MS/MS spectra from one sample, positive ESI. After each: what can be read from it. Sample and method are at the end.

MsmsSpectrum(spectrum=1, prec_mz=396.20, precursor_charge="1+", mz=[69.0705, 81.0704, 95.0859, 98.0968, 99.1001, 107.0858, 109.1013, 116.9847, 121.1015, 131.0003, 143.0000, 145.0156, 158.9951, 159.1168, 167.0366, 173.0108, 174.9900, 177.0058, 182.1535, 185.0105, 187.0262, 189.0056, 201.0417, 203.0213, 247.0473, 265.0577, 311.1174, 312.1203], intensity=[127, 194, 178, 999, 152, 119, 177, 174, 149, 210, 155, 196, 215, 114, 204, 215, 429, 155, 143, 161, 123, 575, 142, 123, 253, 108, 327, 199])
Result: By mass alone: 159.1168 C12H15+, 109.1013 C8H13+, 107.0858 C8H11+, 98.0968 C6H12N+, 95.0859 C7H11+, 81.0704 C6H9+, 69.0705 C5H9+. It comes off at 6.8 min.

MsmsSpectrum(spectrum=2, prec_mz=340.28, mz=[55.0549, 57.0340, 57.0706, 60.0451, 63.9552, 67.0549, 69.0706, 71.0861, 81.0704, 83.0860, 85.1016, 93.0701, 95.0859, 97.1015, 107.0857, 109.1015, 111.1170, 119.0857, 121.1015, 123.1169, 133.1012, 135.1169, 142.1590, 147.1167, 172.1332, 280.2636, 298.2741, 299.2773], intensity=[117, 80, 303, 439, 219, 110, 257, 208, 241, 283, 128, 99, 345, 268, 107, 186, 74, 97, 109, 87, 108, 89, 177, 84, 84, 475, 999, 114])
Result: By mass alone: 142.1590 C9H20N+, 119.0857 C9H11+, 111.1170 C8H15+, 109.1015 C8H13+, 107.0857 C8H11+, 97.1015 C7H13+, 95.0859 C7H11+, 93.0701 C7H9+, 85.1016 C6H13+, 83.0860 C6H11+, 81.0704 C6H9+, 71.0861 C5H11+, 69.0706 C5H9+, 67.0549 C5H7+, 60.0451 C2H6NO+, 57.0706 C4H9+, 57.0340 C3H5O+, 55.0549 C4H7+. It comes off at 6.8 min.

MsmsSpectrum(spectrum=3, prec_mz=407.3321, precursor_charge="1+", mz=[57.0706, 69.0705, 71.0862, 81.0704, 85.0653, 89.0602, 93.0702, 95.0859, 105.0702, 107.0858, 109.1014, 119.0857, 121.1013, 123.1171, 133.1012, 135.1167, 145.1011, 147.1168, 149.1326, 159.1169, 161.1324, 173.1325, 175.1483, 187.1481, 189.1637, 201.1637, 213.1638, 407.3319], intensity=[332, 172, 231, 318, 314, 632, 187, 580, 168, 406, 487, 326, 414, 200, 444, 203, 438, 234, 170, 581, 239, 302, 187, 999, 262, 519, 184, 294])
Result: By mass alone: 173.1325 C13H17+, 161.1324 C12H17+, 159.1169 C12H15+, 149.1326 C11H17+, 145.1011 C11H13+, 119.0857 C9H11+, 109.1014 C8H13+, 107.0858 C8H11+, 105.0702 C8H9+, 95.0859 C7H11+, 93.0702 C7H9+, 89.0602 C4H9O2+, 85.0653 C5H9O+, 81.0704 C6H9+, 71.0862 C5H11+, 69.0705 C5H9+, 57.0706 C4H9+. Possible markers: 89.0602 (polyethylene glycol unit). It comes off at 6.8 min.

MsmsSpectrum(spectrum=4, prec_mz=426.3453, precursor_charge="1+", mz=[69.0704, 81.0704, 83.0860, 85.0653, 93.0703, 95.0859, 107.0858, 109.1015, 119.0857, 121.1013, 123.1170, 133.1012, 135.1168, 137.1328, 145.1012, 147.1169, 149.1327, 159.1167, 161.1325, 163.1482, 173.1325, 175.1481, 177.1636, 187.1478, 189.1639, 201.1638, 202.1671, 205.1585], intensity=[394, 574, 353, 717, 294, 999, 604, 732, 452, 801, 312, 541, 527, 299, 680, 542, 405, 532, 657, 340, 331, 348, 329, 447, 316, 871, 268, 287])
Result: Best ion formula, uncertain: C29H45O2+. The selected precursor is its M+1 isotope peak. Estimated probability 0.83. It comes off at 6.8 min.

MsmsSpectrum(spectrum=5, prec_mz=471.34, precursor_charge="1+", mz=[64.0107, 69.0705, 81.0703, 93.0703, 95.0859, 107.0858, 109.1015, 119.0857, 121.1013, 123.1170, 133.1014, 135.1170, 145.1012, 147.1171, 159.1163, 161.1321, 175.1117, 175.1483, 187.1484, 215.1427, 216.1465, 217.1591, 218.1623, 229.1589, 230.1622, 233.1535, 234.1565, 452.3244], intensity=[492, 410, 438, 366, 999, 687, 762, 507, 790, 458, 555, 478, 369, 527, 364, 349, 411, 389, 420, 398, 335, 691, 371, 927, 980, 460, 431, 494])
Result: By mass alone: 161.1321 C12H17+, 159.1163 C12H15+, 145.1012 C11H13+, 119.0857 C9H11+, 109.1015 C8H13+, 107.0858 C8H11+, 95.0859 C7H11+, 93.0703 C7H9+, 81.0703 C6H9+, 69.0705 C5H9+. It comes off at 6.9 min.

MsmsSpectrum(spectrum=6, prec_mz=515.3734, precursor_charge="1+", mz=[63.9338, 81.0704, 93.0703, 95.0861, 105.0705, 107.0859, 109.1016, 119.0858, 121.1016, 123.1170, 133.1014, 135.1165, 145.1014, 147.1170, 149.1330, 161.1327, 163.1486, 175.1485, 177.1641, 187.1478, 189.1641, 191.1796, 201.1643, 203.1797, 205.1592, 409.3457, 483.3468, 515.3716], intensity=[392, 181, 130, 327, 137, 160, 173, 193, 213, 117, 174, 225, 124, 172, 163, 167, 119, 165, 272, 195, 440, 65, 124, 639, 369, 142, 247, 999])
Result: By mass alone: 163.1486 C12H19+, 161.1327 C12H17+, 149.1330 C11H17+, 145.1014 C11H13+, 119.0858 C9H11+, 109.1016 C8H13+, 107.0859 C8H11+, 105.0705 C8H9+, 95.0861 C7H11+, 93.0703 C7H9+, 81.0704 C6H9+. It comes off at 6.9 min.

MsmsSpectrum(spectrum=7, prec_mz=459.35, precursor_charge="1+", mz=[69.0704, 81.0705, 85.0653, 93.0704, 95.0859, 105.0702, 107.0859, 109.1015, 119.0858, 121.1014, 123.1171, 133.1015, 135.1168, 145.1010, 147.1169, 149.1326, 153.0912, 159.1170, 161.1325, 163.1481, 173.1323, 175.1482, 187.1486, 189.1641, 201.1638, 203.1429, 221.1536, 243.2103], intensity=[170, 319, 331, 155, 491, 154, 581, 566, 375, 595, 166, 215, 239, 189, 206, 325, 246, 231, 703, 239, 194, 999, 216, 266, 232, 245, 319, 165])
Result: By mass alone: 173.1323 C13H17+, 163.1481 C12H19+, 161.1325 C12H17+, 159.1170 C12H15+, 149.1326 C11H17+, 145.1010 C11H13+, 119.0858 C9H11+, 109.1015 C8H13+, 107.0859 C8H11+, 105.0702 C8H9+, 95.0859 C7H11+, 93.0704 C7H9+, 85.0653 C5H9O+, 81.0705 C6H9+, 69.0704 C5H9+. It comes off at 7.0 min.

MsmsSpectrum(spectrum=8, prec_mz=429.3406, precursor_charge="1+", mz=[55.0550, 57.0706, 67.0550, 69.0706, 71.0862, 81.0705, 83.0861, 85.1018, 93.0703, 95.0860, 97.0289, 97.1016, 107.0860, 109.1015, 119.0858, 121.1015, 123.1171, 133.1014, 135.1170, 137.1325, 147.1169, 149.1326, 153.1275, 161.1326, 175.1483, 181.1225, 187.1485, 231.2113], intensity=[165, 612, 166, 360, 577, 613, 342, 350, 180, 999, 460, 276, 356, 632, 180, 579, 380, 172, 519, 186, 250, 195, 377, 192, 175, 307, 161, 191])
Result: By mass alone: 161.1326 C12H17+, 153.1275 C10H17O+, 149.1326 C11H17+, 137.1325 C10H17+, 119.0858 C9H11+, 109.1015 C8H13+, 107.0860 C8H11+, 97.1016 C7H13+, 97.0289 C5H5O2+, 95.0860 C7H11+, 93.0703 C7H9+, 85.1018 C6H13+, 83.0861 C6H11+, 81.0705 C6H9+, 71.0862 C5H11+, 69.0706 C5H9+, 67.0550 C5H7+, 57.0706 C4H9+, 55.0550 C4H7+. It comes off at 7.1 min.

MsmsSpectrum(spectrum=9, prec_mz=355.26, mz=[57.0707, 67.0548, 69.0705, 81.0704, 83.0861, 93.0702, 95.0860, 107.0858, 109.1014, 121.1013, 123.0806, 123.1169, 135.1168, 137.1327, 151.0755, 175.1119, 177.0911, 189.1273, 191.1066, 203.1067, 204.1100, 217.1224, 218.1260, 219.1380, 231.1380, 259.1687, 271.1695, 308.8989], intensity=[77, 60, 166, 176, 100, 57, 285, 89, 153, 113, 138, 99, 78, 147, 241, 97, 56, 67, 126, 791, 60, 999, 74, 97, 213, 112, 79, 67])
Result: By mass alone: 137.1327 C10H17+, 123.0806 C8H11O+, 109.1014 C8H13+, 107.0858 C8H11+, 95.0860 C7H11+, 93.0702 C7H9+, 83.0861 C6H11+, 81.0704 C6H9+, 69.0705 C5H9+, 67.0548 C5H7+, 57.0707 C4H9+. It comes off at 7.1 min.

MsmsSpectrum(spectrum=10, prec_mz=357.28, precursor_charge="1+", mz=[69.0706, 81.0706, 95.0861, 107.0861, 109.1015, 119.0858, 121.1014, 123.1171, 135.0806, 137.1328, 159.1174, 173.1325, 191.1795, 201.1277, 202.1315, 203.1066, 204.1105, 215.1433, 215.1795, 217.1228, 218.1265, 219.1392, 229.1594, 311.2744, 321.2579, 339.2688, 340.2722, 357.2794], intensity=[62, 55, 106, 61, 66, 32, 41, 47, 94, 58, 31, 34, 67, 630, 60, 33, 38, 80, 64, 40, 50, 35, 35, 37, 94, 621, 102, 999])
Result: By mass alone: 173.1325 C13H17+, 137.1328 C10H17+, 135.0806 C9H11O+, 119.0858 C9H11+, 109.1015 C8H13+, 107.0861 C8H11+, 95.0861 C7H11+, 81.0706 C6H9+, 69.0706 C5H9+. It comes off at 7.1 min.

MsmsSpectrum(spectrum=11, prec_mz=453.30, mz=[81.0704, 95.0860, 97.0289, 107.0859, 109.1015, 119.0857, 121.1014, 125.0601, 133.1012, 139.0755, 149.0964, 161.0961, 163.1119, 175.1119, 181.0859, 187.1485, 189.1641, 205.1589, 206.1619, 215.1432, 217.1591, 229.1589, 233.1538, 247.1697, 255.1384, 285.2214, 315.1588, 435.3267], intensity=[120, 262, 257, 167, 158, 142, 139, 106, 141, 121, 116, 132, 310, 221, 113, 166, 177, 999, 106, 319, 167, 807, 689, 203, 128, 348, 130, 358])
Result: By mass alone: 163.1119 C11H15O+, 149.0964 C10H13O+, 125.0601 C7H9O2+, 119.0857 C9H11+, 109.1015 C8H13+, 107.0859 C8H11+, 97.0289 C5H5O2+, 95.0860 C7H11+, 81.0704 C6H9+. It comes off at 7.1 min.

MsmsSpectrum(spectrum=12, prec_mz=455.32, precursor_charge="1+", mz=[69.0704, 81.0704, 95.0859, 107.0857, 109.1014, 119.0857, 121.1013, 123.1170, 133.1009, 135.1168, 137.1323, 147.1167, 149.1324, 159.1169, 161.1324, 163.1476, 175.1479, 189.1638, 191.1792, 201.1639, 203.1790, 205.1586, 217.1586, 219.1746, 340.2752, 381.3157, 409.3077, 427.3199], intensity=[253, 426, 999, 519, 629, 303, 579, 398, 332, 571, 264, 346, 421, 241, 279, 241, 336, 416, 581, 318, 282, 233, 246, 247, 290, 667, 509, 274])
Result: By mass alone: 163.1476 C12H19+, 161.1324 C12H17+, 159.1169 C12H15+, 149.1324 C11H17+, 137.1323 C10H17+, 119.0857 C9H11+, 109.1014 C8H13+, 107.0857 C8H11+, 95.0859 C7H11+, 81.0704 C6H9+, 69.0704 C5H9+. It comes off at 7.1 min.

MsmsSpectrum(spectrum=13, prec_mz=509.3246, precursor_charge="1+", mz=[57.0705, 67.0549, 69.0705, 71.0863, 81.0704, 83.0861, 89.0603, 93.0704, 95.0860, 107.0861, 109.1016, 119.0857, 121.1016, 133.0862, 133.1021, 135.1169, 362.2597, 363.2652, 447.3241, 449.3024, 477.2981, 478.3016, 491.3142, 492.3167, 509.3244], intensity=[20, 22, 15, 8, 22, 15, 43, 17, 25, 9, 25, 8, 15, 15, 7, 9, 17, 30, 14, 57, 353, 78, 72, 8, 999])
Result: By mass alone: 109.1016 C8H13+, 95.0860 C7H11+, 89.0603 C4H9O2+, 81.0704 C6H9+, 67.0549 C5H7+, 57.0705 C4H9+. It comes off at 7.1 min.

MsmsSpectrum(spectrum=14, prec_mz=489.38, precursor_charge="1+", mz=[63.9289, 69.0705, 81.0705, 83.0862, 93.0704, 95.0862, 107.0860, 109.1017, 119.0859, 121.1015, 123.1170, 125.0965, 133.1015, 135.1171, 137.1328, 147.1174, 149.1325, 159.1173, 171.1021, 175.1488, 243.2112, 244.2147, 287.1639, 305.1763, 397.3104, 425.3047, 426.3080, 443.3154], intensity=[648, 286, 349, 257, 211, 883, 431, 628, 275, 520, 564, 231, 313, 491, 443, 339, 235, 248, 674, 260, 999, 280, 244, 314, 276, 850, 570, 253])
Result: By mass alone: 171.1021 C9H15O3+, 159.1173 C12H15+, 149.1325 C11H17+, 137.1328 C10H17+, 125.0965 C8H13O+, 119.0859 C9H11+, 109.1017 C8H13+, 107.0860 C8H11+, 95.0862 C7H11+, 93.0704 C7H9+, 83.0862 C6H11+, 81.0705 C6H9+, 69.0705 C5H9+. It comes off at 7.2 min.

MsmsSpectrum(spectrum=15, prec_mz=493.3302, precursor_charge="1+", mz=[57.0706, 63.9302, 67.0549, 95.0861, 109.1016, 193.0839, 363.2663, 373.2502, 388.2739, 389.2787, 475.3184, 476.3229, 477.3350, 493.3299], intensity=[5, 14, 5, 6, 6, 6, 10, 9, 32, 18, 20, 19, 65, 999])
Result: By mass alone: 109.1016 C8H13+, 95.0861 C7H11+, 67.0549 C5H7+, 57.0706 C4H9+. It comes off at 7.2 min.

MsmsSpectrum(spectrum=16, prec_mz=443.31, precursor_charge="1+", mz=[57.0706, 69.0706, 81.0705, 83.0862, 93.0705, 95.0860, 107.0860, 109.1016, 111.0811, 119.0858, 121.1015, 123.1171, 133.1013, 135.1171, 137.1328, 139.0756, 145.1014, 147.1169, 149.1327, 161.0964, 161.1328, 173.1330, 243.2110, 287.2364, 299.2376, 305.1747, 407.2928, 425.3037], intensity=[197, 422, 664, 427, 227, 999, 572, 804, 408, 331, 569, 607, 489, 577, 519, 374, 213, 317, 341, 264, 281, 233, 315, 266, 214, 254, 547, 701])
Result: By mass alone: 173.1330 C13H17+, 161.1328 C12H17+, 149.1327 C11H17+, 145.1014 C11H13+, 137.1328 C10H17+, 119.0858 C9H11+, 111.0811 C7H11O+, 109.1016 C8H13+, 107.0860 C8H11+, 95.0860 C7H11+, 93.0705 C7H9+, 83.0862 C6H11+, 81.0705 C6H9+, 69.0706 C5H9+, 57.0706 C4H9+. It comes off at 7.2 min.

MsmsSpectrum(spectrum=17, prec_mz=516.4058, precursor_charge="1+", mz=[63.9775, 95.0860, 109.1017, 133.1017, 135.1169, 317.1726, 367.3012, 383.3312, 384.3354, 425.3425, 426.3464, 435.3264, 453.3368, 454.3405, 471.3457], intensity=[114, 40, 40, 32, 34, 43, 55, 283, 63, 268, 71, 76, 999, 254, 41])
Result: No confident match or formula. It comes off at 7.2 min.

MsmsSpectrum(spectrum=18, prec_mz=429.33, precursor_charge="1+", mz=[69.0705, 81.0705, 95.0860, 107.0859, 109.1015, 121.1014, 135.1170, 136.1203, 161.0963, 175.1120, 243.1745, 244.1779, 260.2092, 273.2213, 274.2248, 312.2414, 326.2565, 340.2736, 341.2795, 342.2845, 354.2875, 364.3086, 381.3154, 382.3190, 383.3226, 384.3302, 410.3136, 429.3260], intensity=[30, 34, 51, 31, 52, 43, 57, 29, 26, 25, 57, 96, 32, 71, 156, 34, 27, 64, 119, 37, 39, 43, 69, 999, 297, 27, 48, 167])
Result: By mass alone: 109.1015 C8H13+, 95.0860 C7H11+. It comes off at 7.3 min.

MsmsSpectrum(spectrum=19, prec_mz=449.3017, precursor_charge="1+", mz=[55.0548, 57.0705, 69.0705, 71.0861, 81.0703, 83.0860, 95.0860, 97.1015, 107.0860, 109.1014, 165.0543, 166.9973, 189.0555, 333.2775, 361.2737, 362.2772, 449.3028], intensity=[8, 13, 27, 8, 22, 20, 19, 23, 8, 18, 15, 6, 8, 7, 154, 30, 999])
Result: By mass alone: 109.1014 C8H13+, 97.1015 C7H13+, 95.0860 C7H11+, 83.0860 C6H11+, 81.0703 C6H9+, 71.0861 C5H11+, 69.0705 C5H9+, 57.0705 C4H9+, 55.0548 C4H7+. It comes off at 7.3 min.

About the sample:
Source: Euphorbiaceae
Mass spectrometer: Q-Exactive Plus
Preparation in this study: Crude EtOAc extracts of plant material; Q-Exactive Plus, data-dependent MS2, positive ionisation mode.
Setting: New Caledonia
Material: plant crude extract
Extract: ethyl acetate
Method: Q-Exactive Plus, ddMS2, positive mode
Dataset: New Caledonian Euphorbiaceae part1
